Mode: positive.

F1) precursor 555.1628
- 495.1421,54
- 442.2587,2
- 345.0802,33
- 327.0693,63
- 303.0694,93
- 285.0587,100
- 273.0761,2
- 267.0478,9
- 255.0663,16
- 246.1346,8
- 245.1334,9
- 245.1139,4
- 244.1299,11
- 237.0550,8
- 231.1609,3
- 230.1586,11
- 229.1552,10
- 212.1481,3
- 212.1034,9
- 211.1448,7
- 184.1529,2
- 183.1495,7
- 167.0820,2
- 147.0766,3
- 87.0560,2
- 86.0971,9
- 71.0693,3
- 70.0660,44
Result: Precursor loses C2H4O2 to 495.1421. Fragments with one fitting formula: 86.0971 C5H12N+. Tentative formulas, best first: C27H27N2O11+ (79% of fragment height). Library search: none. It comes off at 367 s.

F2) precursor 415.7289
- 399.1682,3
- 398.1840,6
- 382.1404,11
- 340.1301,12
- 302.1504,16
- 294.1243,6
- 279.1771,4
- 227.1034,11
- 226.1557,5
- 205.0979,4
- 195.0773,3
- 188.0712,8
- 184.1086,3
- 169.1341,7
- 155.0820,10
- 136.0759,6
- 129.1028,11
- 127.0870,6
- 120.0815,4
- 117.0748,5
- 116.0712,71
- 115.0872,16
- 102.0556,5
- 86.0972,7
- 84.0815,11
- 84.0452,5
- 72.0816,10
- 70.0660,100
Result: Fragments with one fitting formula: 169.1341 C9H17N2O+, 155.0820 C7H11N2O2+, 136.0759 C8H10NO+, 129.1028 C6H13N2O+, 127.0870 C6H11N2O+, 116.0712 C5H10NO2+, 115.0872 C5H11N2O+, 86.0972 C5H12N+, 84.0815 C5H10N+, 84.0452 C4H6NO+. Formula: undetermined. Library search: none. It comes off at 367 s.

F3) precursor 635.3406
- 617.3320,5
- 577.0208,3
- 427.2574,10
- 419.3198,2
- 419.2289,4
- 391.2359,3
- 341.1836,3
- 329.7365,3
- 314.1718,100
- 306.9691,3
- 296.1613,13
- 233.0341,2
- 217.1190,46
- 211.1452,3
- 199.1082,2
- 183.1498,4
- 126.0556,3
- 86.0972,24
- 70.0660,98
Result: C30H47N6O9+; most likely C30H46N6O9 as [M+H]+. No structure assigned. It comes off at 367 s.
Fragment ions: m/z 617.3320 C30H45N6O8+ loss of H2O | m/z 427.2574 C20H35N4O6+ | m/z 419.2289 C20H35O9+ | m/z 314.1718 C14H24N3O5+ | m/z 296.1613 C14H22N3O4+ | m/z 217.1190 C9H17N2O4+ | m/z 183.1498 C10H19N2O+ | m/z 86.0972 C5H12N+ | m/z 70.0660 C4H8N+
Possible structures for C30H46N6O9 [M+H]+ (probability): CC(C)CC(NC(=O)C1CCCN1C(=O)C1CCC(=O)N1)C(=O)N1CCCC1C(=O)N1CCCC1C(=O)NC(C(=O)O)C(C)O (in silico) 12% | something else 88%

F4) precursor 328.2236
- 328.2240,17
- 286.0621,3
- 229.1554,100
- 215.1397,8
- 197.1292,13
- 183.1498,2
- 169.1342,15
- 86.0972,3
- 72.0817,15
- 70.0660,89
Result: Tentatively Diprotin B, CC(C)CC(NC(=O)C1CCCN1C(=O)C(N)C(C)C)C(=O)O or a related isomer (C16H29N3O4, [M+H]+). Class: Carboxylic acids and derivatives. It comes off at 368 s.
Fragment ions: m/z 328.2240 C16H30N3O4+ (precursor) | m/z 229.1554 C11H21N2O3+ loss of C5H9NO | m/z 215.1397 C10H19N2O3+ loss of C6H11NO | m/z 197.1292 C10H17N2O2+ loss of C6H13NO2 | m/z 169.1342 C9H17N2O+ loss of C7H13NO3 | m/z 72.0817 C4H10N+ | m/z 70.0660 C4H8N+
Possible structures for C16H29N3O4 [M+H]+ (probability): Diprotin B, CC(C)CC(NC(=O)C1CCCN1C(=O)C(N)C(C)C)C(=O)O 30% | CCC(C)C(NC(=O)C1CCCN1C(=O)C(N)C(C)C)C(=O)O 11% | something else 59%

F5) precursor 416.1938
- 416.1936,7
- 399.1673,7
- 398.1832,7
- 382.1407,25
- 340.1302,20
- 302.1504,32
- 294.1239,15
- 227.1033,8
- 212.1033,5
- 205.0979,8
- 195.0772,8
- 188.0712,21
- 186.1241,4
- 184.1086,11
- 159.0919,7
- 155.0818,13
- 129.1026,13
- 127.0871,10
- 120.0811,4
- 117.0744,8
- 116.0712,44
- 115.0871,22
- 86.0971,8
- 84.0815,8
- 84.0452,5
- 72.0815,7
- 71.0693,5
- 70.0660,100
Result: Likely NC(=O)CC(N)C(=O)N1CCCC1C(=O)NC(Cc1c[nH]c2ccccc12)C(=O)O or a close isomer (C20H25N5O5, [M+H]+). It comes off at 368 s.
Fragment ions: m/z 416.1936 C20H26N5O5+ (precursor) | m/z 399.1673 C20H23N4O5+ loss of NH3 | m/z 398.1832 C20H24N5O4+ loss of H2O | m/z 340.1302 C18H18N3O4+ loss of C2H8N2O | m/z 302.1504 C16H20N3O3+ loss of C4H6N2O2 | m/z 294.1239 C17H16N3O2+ loss of C3H10N2O3 | m/z 227.1033 C10H15N2O4+ loss of C10H11N3O | m/z 212.1033 C9H14N3O3+ | m/z 205.0979 C11H13N2O2+ | m/z 195.0772 C9H11N2O3+ | m/z 188.0712 C11H10NO2+ | m/z 184.1086 C8H14N3O2+ | m/z 159.0919 C10H11N2+ | m/z 155.0818 C7H11N2O2+ | m/z 129.1026 C6H13N2O+ | m/z 127.0871 C6H11N2O+ | m/z 116.0712 C5H10NO2+ | m/z 115.0871 C5H11N2O+ | m/z 86.0971 C5H12N+ | m/z 84.0815 C5H10N+ | m/z 84.0452 C4H6NO+ | m/z 72.0815 C4H10N+ | m/z 70.0660 C4H8N+
Possible structures for C20H25N5O5 [M+H]+ (probability): NC(=O)CC(N)C(=O)N1CCCC1C(=O)NC(Cc1c[nH]c2ccccc12)C(=O)O 71% | something else 29%

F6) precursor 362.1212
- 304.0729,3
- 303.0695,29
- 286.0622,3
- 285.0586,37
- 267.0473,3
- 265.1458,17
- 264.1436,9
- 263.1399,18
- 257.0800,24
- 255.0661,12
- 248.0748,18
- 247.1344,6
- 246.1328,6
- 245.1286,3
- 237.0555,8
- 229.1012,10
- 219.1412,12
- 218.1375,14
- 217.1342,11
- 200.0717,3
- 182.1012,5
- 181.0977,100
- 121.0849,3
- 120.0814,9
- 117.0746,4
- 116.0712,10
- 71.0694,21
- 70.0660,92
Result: Fragments with one fitting formula: 120.0814 C8H10N+, 116.0712 C5H10NO2+. Formula: undetermined. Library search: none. It comes off at 370 s.

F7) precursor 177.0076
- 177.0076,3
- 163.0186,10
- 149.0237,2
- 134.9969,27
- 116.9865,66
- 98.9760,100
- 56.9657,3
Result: Likely calcium adduct ion: CaC4H9O5+. It comes off at 371 s.

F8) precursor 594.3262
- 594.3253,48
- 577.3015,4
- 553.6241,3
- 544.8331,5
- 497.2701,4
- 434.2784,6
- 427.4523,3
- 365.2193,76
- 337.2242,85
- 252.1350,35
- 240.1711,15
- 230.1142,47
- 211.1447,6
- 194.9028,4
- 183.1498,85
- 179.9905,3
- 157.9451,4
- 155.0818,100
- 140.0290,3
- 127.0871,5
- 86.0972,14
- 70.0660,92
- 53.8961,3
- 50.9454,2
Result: Tentatively CCC(C)C(NC(=O)C1CCCN1C(=O)CNC(=O)C1CCCN1)C(=O)N1CCCC1C(=O)NC(CC(N)=O)C(=O)O or a related isomer (C27H43N7O8, [M+H]+). It comes off at 371 s.
Fragment ions: m/z 594.3253 C27H44N7O8+ (precursor) | m/z 577.3015 C27H41N6O8+ loss of NH3 | m/z 434.2784 C22H36N5O4+ loss of C5H8N2O4 | m/z 252.1350 C12H18N3O3+ | m/z 240.1711 C12H22N3O2+ | m/z 230.1142 C9H16N3O4+ | m/z 211.1447 C11H19N2O2+ | m/z 183.1498 C10H19N2O+ | m/z 155.0818 C7H11N2O2+ | m/z 127.0871 C6H11N2O+ | m/z 86.0972 C5H12N+ | m/z 70.0660 C4H8N+
Possible structures for C27H43N7O8 [M+H]+ (probability): CCC(C)C(NC(=O)C1CCCN1C(=O)CNC(=O)C1CCCN1)C(=O)N1CCCC1C(=O)NC(CC(N)=O)C(=O)O 55% | CC(C)CC(NC(=O)C1CCCN1C(=O)CNC(=O)C1CCCN1)C(=O)N1CCCC1C(=O)NC(CC(N)=O)C(=O)O (in silico) 4% | something else 41%

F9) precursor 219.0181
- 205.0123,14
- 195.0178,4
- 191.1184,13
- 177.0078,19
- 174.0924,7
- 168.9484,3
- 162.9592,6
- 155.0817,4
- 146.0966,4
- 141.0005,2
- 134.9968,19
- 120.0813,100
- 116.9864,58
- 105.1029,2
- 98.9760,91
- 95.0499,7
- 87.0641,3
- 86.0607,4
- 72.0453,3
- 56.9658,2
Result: Precursor loses C2H2O to 177.0078. Formula: undetermined. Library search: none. It comes off at 372 s.

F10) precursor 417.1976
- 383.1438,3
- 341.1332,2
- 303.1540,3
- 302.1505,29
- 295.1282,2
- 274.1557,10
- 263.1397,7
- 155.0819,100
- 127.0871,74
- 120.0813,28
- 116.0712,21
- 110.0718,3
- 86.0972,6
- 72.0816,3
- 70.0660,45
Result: Tentatively NC(=O)CC(N)C(=O)N1CCCC1C(=O)NC(Cc1c[nH]c2ccccc12)C(=O)O or a related isomer (C20H25N5O5, [M+H]+). The selected precursor is its M+1 isotope peak. It comes off at 372 s.

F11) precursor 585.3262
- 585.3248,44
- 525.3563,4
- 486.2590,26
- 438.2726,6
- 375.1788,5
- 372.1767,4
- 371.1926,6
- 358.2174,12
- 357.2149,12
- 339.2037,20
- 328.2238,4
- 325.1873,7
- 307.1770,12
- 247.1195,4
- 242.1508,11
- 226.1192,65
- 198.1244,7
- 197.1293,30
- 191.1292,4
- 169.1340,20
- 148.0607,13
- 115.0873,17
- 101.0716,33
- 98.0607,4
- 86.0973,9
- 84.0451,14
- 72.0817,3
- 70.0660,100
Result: Tentatively CC(C)CC(NC(=O)C(CCC(N)=O)NC(=O)C1CCCN1C(=O)C(N)C(C)C)C(=O)NC(CCC(=O)O)C(=O)O or a related isomer (C26H44N6O9, [M+H]+). It comes off at 372 s.
Fragment ions: m/z 585.3248 C26H45N6O9+ (precursor) | m/z 375.1788 C16H27N2O8+ | m/z 357.2149 C16H29N4O5+ | m/z 339.2037 C16H27N4O4+ | m/z 242.1508 C11H20N3O3+ | m/z 226.1192 C10H16N3O3+ | m/z 198.1244 C9H16N3O2+ | m/z 197.1293 C10H17N2O2+ | m/z 169.1340 C9H17N2O+ | m/z 148.0607 C5H10NO4+ | m/z 115.0873 C5H11N2O+ | m/z 101.0716 C4H9N2O+ | m/z 86.0973 C5H12N+ | m/z 84.0451 C4H6NO+ | m/z 70.0660 C4H8N+
Possible structures for C26H44N6O9 [M+H]+ (probability): CC(C)CC(NC(=O)C(CCC(N)=O)NC(=O)C1CCCN1C(=O)C(N)C(C)C)C(=O)NC(CCC(=O)O)C(=O)O 36% | something else 64%

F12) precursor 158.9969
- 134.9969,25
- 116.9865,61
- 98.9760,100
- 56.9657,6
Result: Reads as inorganic or metal-containing ion. It comes off at 372 s.

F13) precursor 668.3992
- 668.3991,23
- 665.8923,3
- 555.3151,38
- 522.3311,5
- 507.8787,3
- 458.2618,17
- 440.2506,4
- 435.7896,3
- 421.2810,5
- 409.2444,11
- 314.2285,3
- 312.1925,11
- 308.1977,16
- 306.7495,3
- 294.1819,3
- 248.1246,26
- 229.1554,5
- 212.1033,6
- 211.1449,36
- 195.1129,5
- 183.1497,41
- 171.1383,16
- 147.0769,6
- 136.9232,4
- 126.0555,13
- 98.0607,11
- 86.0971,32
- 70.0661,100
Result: Tentatively CCC(C)C(N)C(=O)N1CCCC1C(=O)N1CCCC1C(=O)NC(CC(C)C)C(=O)NC(C(=O)NC(CCC(N)=O)C(=O)O)C(C)O or a related isomer (C31H53N7O9, [M+H]+). It comes off at 373 s.
Fragment ions: m/z 668.3991 C31H54N7O9+ (precursor) | m/z 555.3151 C25H43N6O8+ loss of C6H11NO | m/z 522.3311 C26H44N5O6+ loss of C5H10N2O3 | m/z 458.2618 C20H36N5O7+ | m/z 421.2810 C21H41O8+ | m/z 409.2444 C19H37O9+ | m/z 312.1925 C15H26N3O4+ | m/z 308.1977 C16H26N3O3+ | m/z 248.1246 C9H18N3O5+ | m/z 229.1554 C11H21N2O3+ | m/z 212.1033 C9H14N3O3+ | m/z 211.1449 C11H19N2O2+ | m/z 195.1129 C10H15N2O2+ | m/z 183.1497 C10H19N2O+ | m/z 171.1383 C10H19O2+ | m/z 147.0769 C5H11N2O3+ | m/z 126.0555 C6H8NO2+ | m/z 98.0607 C5H8NO+ | m/z 86.0971 C5H12N+ | m/z 70.0661 C4H8N+
Possible structures for C31H53N7O9 [M+H]+ (probability): CCC(C)C(N)C(=O)N1CCCC1C(=O)N1CCCC1C(=O)NC(CC(C)C)C(=O)NC(C(=O)NC(CCC(N)=O)C(=O)O)C(C)O 19% | something else 81%

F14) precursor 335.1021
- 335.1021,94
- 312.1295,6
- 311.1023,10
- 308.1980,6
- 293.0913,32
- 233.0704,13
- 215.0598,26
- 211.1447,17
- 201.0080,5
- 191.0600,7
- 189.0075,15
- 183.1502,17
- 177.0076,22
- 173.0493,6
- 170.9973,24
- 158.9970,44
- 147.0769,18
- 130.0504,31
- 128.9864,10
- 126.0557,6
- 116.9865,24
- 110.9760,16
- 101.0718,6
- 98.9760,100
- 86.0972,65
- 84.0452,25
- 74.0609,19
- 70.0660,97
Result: Precursor loses C2H2O to 293.0913. Fragments with one fitting formula: 147.0769 C5H11N2O3+, 130.0504 C5H8NO3+, 126.0557 C6H8NO2+, 101.0718 C4H9N2O+, 86.0972 C5H12N+. Possible markers: 86.0972 (leucine or isoleucine immonium). Formula: undetermined. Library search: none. It comes off at 373 s.

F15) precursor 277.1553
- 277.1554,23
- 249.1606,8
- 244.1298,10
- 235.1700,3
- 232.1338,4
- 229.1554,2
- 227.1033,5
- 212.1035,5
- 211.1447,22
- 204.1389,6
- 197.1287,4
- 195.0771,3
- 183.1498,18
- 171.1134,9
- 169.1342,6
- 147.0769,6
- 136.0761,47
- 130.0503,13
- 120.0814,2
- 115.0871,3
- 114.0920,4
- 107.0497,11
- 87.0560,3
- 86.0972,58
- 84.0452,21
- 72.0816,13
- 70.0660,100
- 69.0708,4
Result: Tentatively Cyclo(Tyr-Leu), CC(C)CC1NC(=O)C(Cc2ccc(O)cc2)NC1=O or a related isomer (C15H20N2O3, [M+H]+). It comes off at 373 s.
Fragment ions: m/z 277.1554 C15H21N2O3+ (precursor) | m/z 249.1606 C14H21N2O2+ loss of CO | m/z 232.1338 C14H18NO2+ loss of CH3NO | m/z 211.1447 C11H19N2O2+ loss of C4H2O | m/z 204.1389 C13H18NO+ loss of C2H3NO2 | m/z 171.1134 C8H15N2O2+ loss of C7H6O | m/z 169.1342 C9H17N2O+ loss of C6H4O2 | m/z 147.0769 C5H11N2O3+ loss of C10H10 | m/z 136.0761 C8H10NO+ loss of C7H11NO2 | m/z 130.0503 C5H8NO3+ loss of C10H13N | m/z 107.0497 C7H7O+ loss of C8H14N2O2 | m/z 86.0972 C5H12N+ loss of C10H9NO3 | m/z 84.0452 C4H6NO+ loss of C11H15NO2 | m/z 72.0816 C4H10N+ | m/z 70.0660 C4H8N+
Possible structures for C15H20N2O3 [M+H]+ (probability): Cyclo(Tyr-Leu), CC(C)CC1NC(=O)C(Cc2ccc(O)cc2)NC1=O 20% | CCC(C)C1NC(=O)C(Cc2ccc(O)cc2)NC1=O 13% | something else 67%

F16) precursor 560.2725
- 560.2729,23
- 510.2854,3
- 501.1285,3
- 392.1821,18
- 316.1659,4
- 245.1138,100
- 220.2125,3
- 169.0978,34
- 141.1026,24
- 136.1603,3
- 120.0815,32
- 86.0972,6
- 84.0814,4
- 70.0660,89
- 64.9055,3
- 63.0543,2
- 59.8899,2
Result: Tentatively CC(N)C(=O)N1CCCC1C(=O)NC(Cc1ccccc1)C(=O)N1CCCC1C(=O)NC(CCC(=O)O)C(=O)O or a related isomer (C27H37N5O8, [M+H]+). It comes off at 374 s.
Fragment ions: m/z 560.2729 C27H38N5O8+ (precursor) | m/z 392.1821 C19H26N3O6+ loss of C8H12N2O2 | m/z 245.1138 C10H17N2O5+ | m/z 169.0978 C8H13N2O2+ | m/z 141.1026 C7H13N2O+ | m/z 120.0815 C8H10N+ | m/z 86.0972 C5H12N+ | m/z 70.0660 C4H8N+
Possible structures for C27H37N5O8 [M+H]+ (probability): CC(N)C(=O)N1CCCC1C(=O)NC(Cc1ccccc1)C(=O)N1CCCC1C(=O)NC(CCC(=O)O)C(=O)O 59% | something else 41%

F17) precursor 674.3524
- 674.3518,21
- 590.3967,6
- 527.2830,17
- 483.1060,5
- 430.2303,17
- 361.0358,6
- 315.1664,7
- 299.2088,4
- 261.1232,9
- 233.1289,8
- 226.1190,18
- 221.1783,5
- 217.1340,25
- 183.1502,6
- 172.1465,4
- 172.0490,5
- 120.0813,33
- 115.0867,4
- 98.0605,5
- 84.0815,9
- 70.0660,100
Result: Tentatively CC(C)C(NC(=O)C(CO)NC(=O)C(CCC(N)=O)NC(=O)C1CCCN1C(=O)C1CCCN1C(=O)C(N)Cc1ccccc1)C(=O)O or a related isomer (C32H47N7O9, [M+H]+). It comes off at 374 s.
Fragment ions: m/z 674.3518 C32H48N7O9+ (precursor) | m/z 527.2830 C23H39N6O8+ loss of C9H9NO | m/z 430.2303 C18H32N5O7+ | m/z 315.1664 C12H27O9+ | m/z 299.2088 C14H27N4O3+ | m/z 233.1289 C13H17N2O2+ | m/z 226.1190 C10H16N3O3+ | m/z 217.1340 C13H17N2O+ | m/z 183.1502 C10H19N2O+ | m/z 120.0813 C8H10N+ | m/z 115.0867 C5H11N2O+ | m/z 98.0605 C5H8NO+ | m/z 84.0815 C5H10N+ | m/z 70.0660 C4H8N+
Possible structures for C32H47N7O9 [M+H]+ (probability): CC(C)C(NC(=O)C(CO)NC(=O)C(CCC(N)=O)NC(=O)C1CCCN1C(=O)C1CCCN1C(=O)C(N)Cc1ccccc1)C(=O)O 66% | something else 34%

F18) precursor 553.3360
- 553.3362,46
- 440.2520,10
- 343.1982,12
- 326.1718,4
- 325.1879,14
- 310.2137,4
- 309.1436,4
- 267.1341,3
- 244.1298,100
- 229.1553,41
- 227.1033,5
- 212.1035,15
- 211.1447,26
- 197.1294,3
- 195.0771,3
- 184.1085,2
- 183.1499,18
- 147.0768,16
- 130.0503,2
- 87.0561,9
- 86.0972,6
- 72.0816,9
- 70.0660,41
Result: C26H45N6O7+; most likely C26H44N6O7 as [M+H]+. No structure assigned. It comes off at 374 s.
Fragment ions: m/z 553.3362 C26H45N6O7+ (precursor) | m/z 440.2520 C20H34N5O6+ loss of C6H11NO | m/z 343.1982 C15H27N4O5+ | m/z 325.1879 C15H25N4O4+ | m/z 244.1298 C10H18N3O4+ | m/z 229.1553 C11H21N2O3+ | m/z 227.1033 C10H15N2O4+ | m/z 212.1035 C9H14N3O3+ | m/z 211.1447 C11H19N2O2+ | m/z 183.1499 C10H19N2O+ | m/z 147.0768 C5H11N2O3+ | m/z 87.0561 C3H7N2O+ | m/z 86.0972 C5H12N+ | m/z 72.0816 C4H10N+ | m/z 70.0660 C4H8N+
Possible structures for C26H44N6O7 [M+H]+ (probability): CC(C)CC(N)C(=O)N1CCCC1C(=O)NC(C(=O)N1CCCC1C(=O)NC(CCC(N)=O)C(=O)O)C(C)C 20% | something else 80%

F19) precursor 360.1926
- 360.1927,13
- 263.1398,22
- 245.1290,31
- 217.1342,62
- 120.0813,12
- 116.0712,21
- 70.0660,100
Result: Likely Phe-Pro-Pro, NC(Cc1ccccc1)C(=O)N1CCCC1C(=O)N1CCCC1C(=O)O or a close isomer (C19H25N3O4, [M+H]+). It comes off at 376 s.
Fragment ions: m/z 360.1927 C19H26N3O4+ (precursor) | m/z 263.1398 C14H19N2O3+ loss of C5H7NO | m/z 245.1290 C14H17N2O2+ loss of C5H9NO2 | m/z 217.1342 C13H17N2O+ loss of C6H9NO3 | m/z 120.0813 C8H10N+ | m/z 116.0712 C5H10NO2+ | m/z 70.0660 C4H8N+
Possible structures for C19H25N3O4 [M+H]+ (probability): Phe-Pro-Pro, NC(Cc1ccccc1)C(=O)N1CCCC1C(=O)N1CCCC1C(=O)O 73% | something else 27%

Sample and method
Organism: Bacillus amyloliquefaciens
Instrument: Q Exactive
Study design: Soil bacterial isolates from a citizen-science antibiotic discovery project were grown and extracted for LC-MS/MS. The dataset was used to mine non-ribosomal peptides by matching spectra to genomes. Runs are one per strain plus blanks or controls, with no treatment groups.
Preparation in this study: Strains cultured, extracted and analyzed by LC-MS/MS on a Q Exactive.
Strain: GZYCT-4
Study: Tiny Earth JGI strains Batch 1
Repository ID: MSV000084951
